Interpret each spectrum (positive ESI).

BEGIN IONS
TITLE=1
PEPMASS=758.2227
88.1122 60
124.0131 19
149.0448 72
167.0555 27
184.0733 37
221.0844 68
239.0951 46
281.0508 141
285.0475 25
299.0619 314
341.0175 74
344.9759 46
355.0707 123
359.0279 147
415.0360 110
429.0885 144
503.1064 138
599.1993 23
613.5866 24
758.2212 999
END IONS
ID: No confident formula. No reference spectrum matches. RT 308 s. Energy setting: 21.

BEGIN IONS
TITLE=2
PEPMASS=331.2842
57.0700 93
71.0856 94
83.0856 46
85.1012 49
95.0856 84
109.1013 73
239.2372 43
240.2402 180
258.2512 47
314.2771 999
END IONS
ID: Composition C19H39O4+; not identified further. Much of the strong signal is not assigned to this ion. RT 309 s. Energy setting: 21.

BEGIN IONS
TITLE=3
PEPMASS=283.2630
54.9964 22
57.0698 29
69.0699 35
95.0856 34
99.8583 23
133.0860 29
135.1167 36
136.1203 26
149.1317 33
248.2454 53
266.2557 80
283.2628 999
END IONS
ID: Composition C18H35O2+; not identified further. This scan alone may not settle the call. RT 310 s. Energy setting: 21.

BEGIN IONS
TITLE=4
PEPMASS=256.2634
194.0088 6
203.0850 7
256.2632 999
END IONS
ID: Ion formula probably C16H34NO+. This ion alone may not settle the call. RT 310 s. Energy setting: 21.

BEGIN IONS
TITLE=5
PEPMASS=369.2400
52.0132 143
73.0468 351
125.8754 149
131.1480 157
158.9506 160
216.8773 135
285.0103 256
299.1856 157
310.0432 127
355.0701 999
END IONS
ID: Composition C19H38KO4+; not identified further. This ion alone may not settle the call. Much of the strong signal is not assigned to this ion. RT 310 s. Energy setting: 21.

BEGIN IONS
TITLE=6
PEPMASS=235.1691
56.0251 8
94.8595 9
154.0427 9
179.1064 27 C11H15O2+ (loss of C4H8)
209.1828 8
235.1692 999 C15H23O2+ (precursor)
END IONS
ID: Ion formula probably C15H23O2+. RT 311 s. Energy setting: 21.

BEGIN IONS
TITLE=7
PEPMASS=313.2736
57.0699 989 C4H9+
58.0732 471
71.0855 999 C5H11+
85.1011 814 C6H13+
96.0887 486
109.1010 436 C8H13+
117.0699 417 C9H9+
171.1736 348 C11H23O+
191.9201 340
195.1254 353
198.9809 427
261.7118 353
272.7801 394
END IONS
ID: Ion C19H37O3+, likely [M+H]+ of C19H36O3; structure open. RT 311 s. Energy setting: 21.

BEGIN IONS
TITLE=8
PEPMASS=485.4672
96.9219 100
97.9534 100
98.9608 108
102.1276 999 C6H16N+
118.8730 87
158.0805 100 C7H12NO3+
442.8896 96
485.4654 190 C29H61N2O3+ (precursor)
END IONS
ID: Ion formula probably C29H61N2O3+. This scan alone may not settle the call. RT 312 s. Energy setting: 21.

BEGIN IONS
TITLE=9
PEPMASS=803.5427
301.1412 84 C16H22NaO4+
413.2661 999 C24H38NaO4+
592.3618 40
701.9110 44
END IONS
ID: Ion formula probably C48H76NaO8+. Class: Steroids and steroid derivatives. RT 312 s. Energy setting: 21.

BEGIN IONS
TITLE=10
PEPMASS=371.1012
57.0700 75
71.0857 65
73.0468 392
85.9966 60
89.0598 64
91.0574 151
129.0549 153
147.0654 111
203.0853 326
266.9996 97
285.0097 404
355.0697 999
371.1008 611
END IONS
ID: Likely siloxane background ion. The spectrum may be mixed. RT 312 s. Energy setting: 21.

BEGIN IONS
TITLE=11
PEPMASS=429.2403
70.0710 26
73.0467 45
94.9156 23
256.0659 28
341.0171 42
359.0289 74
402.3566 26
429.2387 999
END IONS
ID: Likely siloxane background ion. This scan alone may not settle the call. RT 313 s. Energy setting: 21.

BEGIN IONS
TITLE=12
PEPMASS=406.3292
82.0968 25
90.0518 25
201.7862 28
277.0295 27
360.3235 329 C22H43NNaO+ (loss of CH2O2)
406.3293 999 C23H45NNaO3+ (precursor)
END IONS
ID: Ion formula probably C23H45NNaO3+. This scan alone may not settle the call. RT 313 s. Energy setting: 21.

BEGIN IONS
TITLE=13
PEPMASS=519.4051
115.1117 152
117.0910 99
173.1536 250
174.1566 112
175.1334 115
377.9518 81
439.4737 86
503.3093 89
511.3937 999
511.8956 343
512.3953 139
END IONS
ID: Likely multiply charged ion. This ion alone may not settle the call. RT 314 s. Energy setting: 21.

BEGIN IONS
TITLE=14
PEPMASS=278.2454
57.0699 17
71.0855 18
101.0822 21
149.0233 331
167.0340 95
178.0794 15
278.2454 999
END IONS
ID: Ranked ion formulas (unconfirmed): C16H33NNaO+ (59% of fragment height). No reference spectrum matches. RT 314 s. Energy setting: 21.

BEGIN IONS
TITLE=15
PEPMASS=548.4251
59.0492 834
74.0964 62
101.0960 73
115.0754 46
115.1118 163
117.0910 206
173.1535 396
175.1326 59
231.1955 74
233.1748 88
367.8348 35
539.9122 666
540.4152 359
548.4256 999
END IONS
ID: Likely multiply charged ion. This ion alone may not settle the call. RT 314 s. Energy setting: 21.

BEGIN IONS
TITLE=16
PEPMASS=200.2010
74.0965 13 C4H12N+
140.1434 310 C9H18N+ (loss of C3H8O)
200.2009 999 C12H26NO+ (precursor)
END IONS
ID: Ion C12H26NO+, likely [M+H]+ of C12H25NO; structure open. RT 314 s. Energy setting: 21.

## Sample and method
Sample origin: Homo sapiens; human cytomegalovirus
MS platform: Thermo Orbitrap Exploris 240
This injection: method: positive mode, reversed phase C18; time: 72 hours post infection; material: cultured primary fibroblast cells; strain: primary human foreskin fibroblasts (HFF); treatment: HCMV infection with vehicle (water); chromatography: Reversed phase; Phenomenex Kinetex C18 (100 x 2.1mm,2.6um)
Dataset: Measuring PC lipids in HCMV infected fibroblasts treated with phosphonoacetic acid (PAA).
